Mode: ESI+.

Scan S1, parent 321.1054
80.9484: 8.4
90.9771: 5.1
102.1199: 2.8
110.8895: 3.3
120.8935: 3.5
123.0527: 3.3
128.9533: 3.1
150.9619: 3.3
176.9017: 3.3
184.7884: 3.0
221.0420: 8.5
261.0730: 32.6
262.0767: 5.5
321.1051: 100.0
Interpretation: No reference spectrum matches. Candidate ion formulas, none certain: C19H17N2OS+ (score 0.11, explains 28%). It comes off at 2.7 min.

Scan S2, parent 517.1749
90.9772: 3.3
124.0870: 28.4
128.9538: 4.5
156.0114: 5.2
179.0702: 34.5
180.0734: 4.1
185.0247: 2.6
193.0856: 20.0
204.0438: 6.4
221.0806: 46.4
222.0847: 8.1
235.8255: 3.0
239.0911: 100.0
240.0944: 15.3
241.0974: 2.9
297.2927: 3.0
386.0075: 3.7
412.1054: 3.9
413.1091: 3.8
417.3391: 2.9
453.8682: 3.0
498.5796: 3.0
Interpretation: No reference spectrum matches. Candidate ion formulas, none certain: C24H29N4O7S+ (score 0.13, explains 68%). Low-mass fragments fit 124.0870 C6H10N3+. It comes off at 3.8 min.

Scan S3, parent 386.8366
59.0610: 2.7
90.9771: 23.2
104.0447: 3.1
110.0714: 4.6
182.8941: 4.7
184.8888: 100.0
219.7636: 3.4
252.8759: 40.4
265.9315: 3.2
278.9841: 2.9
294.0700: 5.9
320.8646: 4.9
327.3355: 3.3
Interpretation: Likely inorganic or metal-containing ion. It comes off at 8.3 min.

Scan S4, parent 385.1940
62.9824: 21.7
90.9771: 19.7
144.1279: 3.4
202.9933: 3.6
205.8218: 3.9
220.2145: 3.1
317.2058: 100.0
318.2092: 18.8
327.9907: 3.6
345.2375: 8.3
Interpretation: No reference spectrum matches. Candidate ion formulas, none certain: C22H29N2O2S+ (score 0.16, explains 40%). It comes off at 6.0 min.

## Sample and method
Source: Homo sapiens
MS platform: Q Exactive
Material: blood plasma
Project: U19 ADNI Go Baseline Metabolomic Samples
